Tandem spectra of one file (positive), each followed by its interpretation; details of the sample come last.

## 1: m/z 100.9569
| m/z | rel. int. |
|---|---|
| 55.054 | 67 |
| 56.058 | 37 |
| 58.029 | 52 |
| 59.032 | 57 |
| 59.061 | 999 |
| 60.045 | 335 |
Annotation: No annotation. tR 678 s.

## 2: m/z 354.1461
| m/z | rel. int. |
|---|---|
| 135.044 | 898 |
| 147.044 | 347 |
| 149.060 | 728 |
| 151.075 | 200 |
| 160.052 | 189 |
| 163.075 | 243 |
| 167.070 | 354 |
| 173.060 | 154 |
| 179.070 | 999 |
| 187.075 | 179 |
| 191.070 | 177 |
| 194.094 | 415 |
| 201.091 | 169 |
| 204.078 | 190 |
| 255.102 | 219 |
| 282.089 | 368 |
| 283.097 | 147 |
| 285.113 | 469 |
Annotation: Ranked ion formulas (unconfirmed): C16H21FN3O5+ (score 0.83, explains 100%). The first would be C16H20FN3O5 as [M+H]+. Assuming C16H21FN3O5+: fragment formulas: 285.113 C14H18FO5+, 283.097 C14H16FO5+, 255.102 C13H16FO4+, 204.078 C7H11FN3O3+, 201.091 C13H13O2+, 194.094 C6H13FN3O3+, 160.052 C5H7FN3O2+, 151.075 C9H11O2+, 149.060 C9H9O2+, 135.044 C8H7O2+. tR 677 s.

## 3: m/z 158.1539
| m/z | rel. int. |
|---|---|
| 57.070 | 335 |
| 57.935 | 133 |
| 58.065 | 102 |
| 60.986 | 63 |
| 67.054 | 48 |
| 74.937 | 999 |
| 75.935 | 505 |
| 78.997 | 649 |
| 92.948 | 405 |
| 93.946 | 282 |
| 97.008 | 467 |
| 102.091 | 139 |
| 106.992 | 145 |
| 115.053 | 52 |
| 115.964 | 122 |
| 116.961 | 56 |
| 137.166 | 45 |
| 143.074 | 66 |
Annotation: Ion formula probably C9H20NO+. Much of the strong signal is not assigned to this ion. tR 681 s.

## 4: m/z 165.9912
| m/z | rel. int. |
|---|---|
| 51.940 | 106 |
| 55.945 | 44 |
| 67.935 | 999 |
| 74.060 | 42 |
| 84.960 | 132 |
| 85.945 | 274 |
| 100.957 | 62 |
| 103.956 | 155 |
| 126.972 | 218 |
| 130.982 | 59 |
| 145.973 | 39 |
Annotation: Likely inorganic or metal-containing ion. tR 688 s.

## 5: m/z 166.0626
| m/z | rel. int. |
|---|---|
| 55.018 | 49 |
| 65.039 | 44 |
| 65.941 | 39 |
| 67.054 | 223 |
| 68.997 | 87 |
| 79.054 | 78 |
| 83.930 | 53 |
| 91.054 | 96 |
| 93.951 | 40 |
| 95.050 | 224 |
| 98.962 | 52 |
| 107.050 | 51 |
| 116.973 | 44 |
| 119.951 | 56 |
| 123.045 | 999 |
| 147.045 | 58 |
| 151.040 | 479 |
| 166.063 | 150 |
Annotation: By mass alone: 95.050 C6H7O+, 91.054 C7H7+, 67.054 C5H7+. tR 677 s.

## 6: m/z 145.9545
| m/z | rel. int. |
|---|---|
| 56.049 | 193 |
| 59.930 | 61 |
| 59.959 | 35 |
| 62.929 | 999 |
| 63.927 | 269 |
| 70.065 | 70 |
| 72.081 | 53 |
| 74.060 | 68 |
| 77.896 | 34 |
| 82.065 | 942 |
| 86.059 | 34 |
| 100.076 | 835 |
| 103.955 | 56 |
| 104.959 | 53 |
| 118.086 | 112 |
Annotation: No annotation. tR 679 s.

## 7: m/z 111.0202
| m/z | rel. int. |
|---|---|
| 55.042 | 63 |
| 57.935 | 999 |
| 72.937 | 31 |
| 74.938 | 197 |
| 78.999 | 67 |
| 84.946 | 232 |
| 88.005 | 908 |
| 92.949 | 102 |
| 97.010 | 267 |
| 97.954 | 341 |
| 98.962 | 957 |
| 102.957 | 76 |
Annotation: Likely inorganic or metal-containing ion. tR 678 s.

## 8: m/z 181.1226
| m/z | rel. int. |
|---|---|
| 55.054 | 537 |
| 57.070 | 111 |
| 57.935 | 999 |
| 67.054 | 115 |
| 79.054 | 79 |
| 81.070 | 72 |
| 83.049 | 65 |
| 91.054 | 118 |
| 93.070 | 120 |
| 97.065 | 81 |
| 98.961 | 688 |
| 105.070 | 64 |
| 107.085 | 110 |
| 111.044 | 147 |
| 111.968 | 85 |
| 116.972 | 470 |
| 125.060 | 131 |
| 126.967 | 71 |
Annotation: Ion C11H17O2+, likely [M+H]+ of C11H16O2; structure open. Much of the strong signal is not assigned to this ion. tR 684 s.

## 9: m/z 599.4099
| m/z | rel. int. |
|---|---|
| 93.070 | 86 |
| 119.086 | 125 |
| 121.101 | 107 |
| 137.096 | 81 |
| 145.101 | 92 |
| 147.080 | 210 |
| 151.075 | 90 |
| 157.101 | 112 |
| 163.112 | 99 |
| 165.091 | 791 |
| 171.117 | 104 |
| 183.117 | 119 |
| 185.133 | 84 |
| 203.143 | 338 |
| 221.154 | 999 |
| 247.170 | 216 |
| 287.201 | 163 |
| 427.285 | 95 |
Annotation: Ion formula probably C40H55O4+. tR 685 s.
Peaks: m/z 427.285 C27H39O4+; m/z 287.201 C19H27O2+; m/z 247.170 C16H23O2+; m/z 221.154 C14H21O2+; m/z 203.143 C14H19O+; m/z 185.133 C14H17+; m/z 183.117 C14H15+; m/z 171.117 C13H15+; m/z 165.091 C10H13O2+; m/z 163.112 C11H15O+; m/z 157.101 C12H13+; m/z 151.075 C9H11O2+; m/z 147.080 C10H11O+; m/z 145.101 C11H13+; m/z 137.096 C9H13O+; m/z 121.101 C9H13+; m/z 119.086 C9H11+; m/z 93.070 C7H9+

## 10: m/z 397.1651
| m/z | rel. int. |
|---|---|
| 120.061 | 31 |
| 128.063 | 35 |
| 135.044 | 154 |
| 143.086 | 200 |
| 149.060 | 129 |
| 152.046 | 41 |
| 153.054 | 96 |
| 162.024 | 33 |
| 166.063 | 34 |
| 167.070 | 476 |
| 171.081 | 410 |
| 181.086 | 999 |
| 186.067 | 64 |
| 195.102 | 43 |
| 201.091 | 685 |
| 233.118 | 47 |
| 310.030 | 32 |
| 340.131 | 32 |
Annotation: Ion formula probably C23H25O6+. Another ion of the same compound would help confirm this. tR 680 s.
Peaks: m/z 233.118 C14H17O3+; m/z 201.091 C13H13O2+; m/z 181.086 C10H13O3+; m/z 171.081 C12H11O+; m/z 167.070 C9H11O3+; m/z 153.054 C8H9O3+; m/z 149.060 C9H9O2+; m/z 143.086 C11H11+; m/z 135.044 C8H7O2+

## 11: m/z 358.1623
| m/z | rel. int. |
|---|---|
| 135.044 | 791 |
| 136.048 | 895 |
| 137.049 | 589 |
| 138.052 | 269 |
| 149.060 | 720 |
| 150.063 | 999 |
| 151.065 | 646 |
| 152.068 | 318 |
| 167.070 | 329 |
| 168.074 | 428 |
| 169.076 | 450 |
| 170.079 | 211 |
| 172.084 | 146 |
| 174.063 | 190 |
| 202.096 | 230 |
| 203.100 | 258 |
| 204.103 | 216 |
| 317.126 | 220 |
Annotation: Unknown. tR 676 s.

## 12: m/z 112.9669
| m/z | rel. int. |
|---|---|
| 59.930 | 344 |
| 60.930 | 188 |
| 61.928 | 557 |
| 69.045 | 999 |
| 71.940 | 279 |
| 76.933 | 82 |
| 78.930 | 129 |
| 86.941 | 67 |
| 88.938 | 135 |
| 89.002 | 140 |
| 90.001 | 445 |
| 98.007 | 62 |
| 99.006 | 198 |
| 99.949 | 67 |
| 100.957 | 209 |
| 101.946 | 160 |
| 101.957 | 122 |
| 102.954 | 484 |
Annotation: Likely inorganic or metal-containing ion. tR 687 s.

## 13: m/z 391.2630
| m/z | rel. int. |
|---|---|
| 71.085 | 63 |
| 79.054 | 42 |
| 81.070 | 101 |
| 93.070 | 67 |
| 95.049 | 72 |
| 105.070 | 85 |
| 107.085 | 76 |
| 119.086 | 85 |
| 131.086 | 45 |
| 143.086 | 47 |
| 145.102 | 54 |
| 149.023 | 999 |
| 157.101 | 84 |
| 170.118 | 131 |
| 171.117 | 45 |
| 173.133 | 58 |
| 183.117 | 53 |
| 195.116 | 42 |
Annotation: Ranked ion formulas (unconfirmed): C19H39N2O4S+ (score 0.25, explains 92%). By mass alone: 173.133 C13H17+, 170.118 C9H16NO2+, 157.101 C12H13+, 119.086 C9H11+, 107.085 C8H11+, 105.070 C8H9+, 95.049 C6H7O+, 93.070 C7H9+, 81.070 C6H9+, 71.085 C5H11+. tR 677 s.

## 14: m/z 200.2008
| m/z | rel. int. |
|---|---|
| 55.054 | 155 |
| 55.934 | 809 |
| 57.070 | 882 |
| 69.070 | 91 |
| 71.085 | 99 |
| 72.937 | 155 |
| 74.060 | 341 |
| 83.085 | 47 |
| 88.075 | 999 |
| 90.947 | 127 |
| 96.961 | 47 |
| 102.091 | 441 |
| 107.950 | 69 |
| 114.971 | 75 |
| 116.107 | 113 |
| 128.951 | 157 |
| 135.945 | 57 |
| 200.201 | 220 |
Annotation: Tentatively Dodecanamide, CCCCCCCCCCCC(N)=O or a related isomer (C12H25NO, [M+H]+). Likely class: Fatty Acyls. tR 680 s.
Candidates for C12H25NO [M+H]+, with the chance of each: Dodecanamide, CCCCCCCCCCCC(N)=O, p=42%; none of these, p=58%
Peaks: m/z 200.201 precursor; m/z 116.107 C6H14NO+ (loss of C6H12); m/z 102.091 C5H12NO+ (loss of C7H14); m/z 88.075 C4H10NO+; m/z 83.085 C6H11+; m/z 74.060 C3H8NO+; m/z 71.085 C5H11+; m/z 69.070 C5H9+; m/z 57.070 C4H9+; m/z 55.054 C4H7+

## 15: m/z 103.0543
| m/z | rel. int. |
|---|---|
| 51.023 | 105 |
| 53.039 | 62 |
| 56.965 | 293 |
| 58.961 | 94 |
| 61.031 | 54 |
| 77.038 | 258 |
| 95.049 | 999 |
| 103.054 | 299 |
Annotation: The ion is C8H7+. Possibly formed in the source. Much of the strong signal is not assigned to this ion. tR 684 s.

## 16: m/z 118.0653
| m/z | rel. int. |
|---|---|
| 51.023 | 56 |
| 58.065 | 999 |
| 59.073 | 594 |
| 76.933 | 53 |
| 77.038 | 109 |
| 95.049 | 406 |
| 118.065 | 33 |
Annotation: The ion is C8H8N+. tR 684 s.

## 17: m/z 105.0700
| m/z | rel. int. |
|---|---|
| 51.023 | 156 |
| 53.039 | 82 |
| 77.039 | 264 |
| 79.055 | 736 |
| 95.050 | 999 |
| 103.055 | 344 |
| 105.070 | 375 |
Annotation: The ion is C8H9+. tR 683 s.

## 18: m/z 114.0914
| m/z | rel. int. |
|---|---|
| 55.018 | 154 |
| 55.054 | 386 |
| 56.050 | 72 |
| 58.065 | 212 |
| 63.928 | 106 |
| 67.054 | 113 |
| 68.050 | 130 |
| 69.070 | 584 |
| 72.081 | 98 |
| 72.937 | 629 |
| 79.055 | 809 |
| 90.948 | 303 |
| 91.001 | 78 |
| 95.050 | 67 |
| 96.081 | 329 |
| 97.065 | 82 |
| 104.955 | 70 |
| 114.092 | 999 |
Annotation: Ion C6H12NO+, likely [M+H]+ of C6H11NO; structure open. tR 680 s.
Candidates, with the chance of each: Caprolactam, OC1=NCCCCC1 as [M+H]+, p=12%; Aminocaproic acid, NCCCCCC(=O)O as [M+H-H2O]+, p=4%; Leucine, CC(C)CC(N)C(=O)O as [M+H-H2O]+, p=4%; 3-iminohexan-2-one, CCCC(=N)C(C)=O as [M+H]+, p=3%; none of these, p=77%
Peaks: m/z 114.092 precursor; m/z 97.065 C6H9O+ (loss of NH3); m/z 96.081 C6H10N+ (loss of H2O); m/z 79.055 C6H7+ (loss of H2O + NH3); m/z 72.081 C4H10N+ (loss of C2H2O); m/z 69.070 C5H9+ (loss of CH3NO); m/z 68.050 C4H6N+ (loss of C2H6O); m/z 67.054 C5H7+ (loss of CH5NO); m/z 58.065 C3H8N+ (loss of C3H4O); m/z 56.050 C3H6N+ (loss of C3H6O); m/z 55.054 C4H7+ (loss of C2H5NO); m/z 55.018 C3H3O+ (loss of C3H9N)

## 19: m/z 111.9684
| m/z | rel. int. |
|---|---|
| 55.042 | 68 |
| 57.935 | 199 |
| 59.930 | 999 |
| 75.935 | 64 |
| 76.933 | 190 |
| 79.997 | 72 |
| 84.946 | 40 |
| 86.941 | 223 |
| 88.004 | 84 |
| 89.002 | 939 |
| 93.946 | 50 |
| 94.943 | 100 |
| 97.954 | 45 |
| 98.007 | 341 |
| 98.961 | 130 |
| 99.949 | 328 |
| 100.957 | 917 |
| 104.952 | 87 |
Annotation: Likely inorganic or metal-containing ion. tR 681 s.

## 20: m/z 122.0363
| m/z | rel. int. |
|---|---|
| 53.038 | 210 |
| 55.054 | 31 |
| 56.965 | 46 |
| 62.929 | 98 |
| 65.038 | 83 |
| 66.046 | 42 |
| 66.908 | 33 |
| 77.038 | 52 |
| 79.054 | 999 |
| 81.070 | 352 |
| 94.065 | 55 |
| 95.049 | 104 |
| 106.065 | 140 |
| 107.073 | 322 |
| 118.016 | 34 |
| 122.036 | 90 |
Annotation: By mass alone: 77.038 C6H5+, 65.038 C5H5+, 53.038 C4H5+. tR 682 s.

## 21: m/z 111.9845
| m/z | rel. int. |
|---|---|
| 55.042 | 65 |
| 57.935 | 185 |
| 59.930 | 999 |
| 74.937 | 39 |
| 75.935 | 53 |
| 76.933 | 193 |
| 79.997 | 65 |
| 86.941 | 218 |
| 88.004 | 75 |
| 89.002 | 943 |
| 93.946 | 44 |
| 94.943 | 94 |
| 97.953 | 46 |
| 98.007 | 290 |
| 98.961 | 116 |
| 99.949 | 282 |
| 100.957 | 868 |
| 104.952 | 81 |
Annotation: Likely inorganic or metal-containing ion. tR 681 s.

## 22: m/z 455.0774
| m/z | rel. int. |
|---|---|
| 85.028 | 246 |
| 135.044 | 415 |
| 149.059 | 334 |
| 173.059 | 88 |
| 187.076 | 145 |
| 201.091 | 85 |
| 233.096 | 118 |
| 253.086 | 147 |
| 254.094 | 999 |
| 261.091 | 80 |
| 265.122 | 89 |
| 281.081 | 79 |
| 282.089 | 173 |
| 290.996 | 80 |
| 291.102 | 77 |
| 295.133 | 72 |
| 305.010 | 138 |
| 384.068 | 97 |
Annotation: Ranked ion formulas (unconfirmed): C21H20NaO8S+ (score 0.50, explains 96%). Assuming C21H20NaO8S+: peaks explained: 305.010 C14H9O6S+, 295.133 C19H19O3+, 291.102 C19H15O3+, 290.996 C13H7O6S+, 265.122 C18H17O2+, 149.059 C9H9O2+, 135.044 C8H7O2+, 85.028 C4H5O2+. tR 676 s.

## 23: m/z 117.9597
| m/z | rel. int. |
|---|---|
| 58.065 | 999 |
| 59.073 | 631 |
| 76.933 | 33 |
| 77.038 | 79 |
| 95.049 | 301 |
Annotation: No annotation. tR 685 s.

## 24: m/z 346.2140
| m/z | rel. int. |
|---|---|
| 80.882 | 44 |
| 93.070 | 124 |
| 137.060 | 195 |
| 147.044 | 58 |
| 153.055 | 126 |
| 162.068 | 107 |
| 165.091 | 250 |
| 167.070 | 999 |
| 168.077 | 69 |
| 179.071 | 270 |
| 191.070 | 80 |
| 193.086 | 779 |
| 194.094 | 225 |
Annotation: Ranked ion formulas (unconfirmed): C19H28N3O3+ (score 0.17, explains 96%); C17H33NO4P+ (score 0.11, explains 96%). By mass alone: 167.070 C9H11O3+, 165.091 C10H13O2+, 153.055 C8H9O3+, 137.060 C8H9O2+, 93.070 C7H9+. tR 687 s.

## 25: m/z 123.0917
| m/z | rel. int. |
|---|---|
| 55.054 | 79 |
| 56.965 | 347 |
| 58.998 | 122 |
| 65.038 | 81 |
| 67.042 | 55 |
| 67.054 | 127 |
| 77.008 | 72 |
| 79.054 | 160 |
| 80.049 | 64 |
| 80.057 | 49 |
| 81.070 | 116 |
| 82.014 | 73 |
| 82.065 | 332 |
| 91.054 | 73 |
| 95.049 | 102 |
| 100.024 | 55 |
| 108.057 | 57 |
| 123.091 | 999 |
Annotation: By mass alone: 91.054 C7H7+, 82.065 C5H8N+, 81.070 C6H9+, 80.049 C5H6N+, 79.054 C6H7+, 67.054 C5H7+, 65.038 C5H5+, 55.054 C4H7+. Possible markers: 91.054 (benzyl or tropylium). tR 678 s.

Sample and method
Sample origin: Piper
Instrument: Orbitrap ID-X
Preparation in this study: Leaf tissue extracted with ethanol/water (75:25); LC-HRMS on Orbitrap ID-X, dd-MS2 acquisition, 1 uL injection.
Material: leaf
Extract: ethanol/water 75:25
Method: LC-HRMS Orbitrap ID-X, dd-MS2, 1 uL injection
Study: Piper Plants LC-HRMS Screening
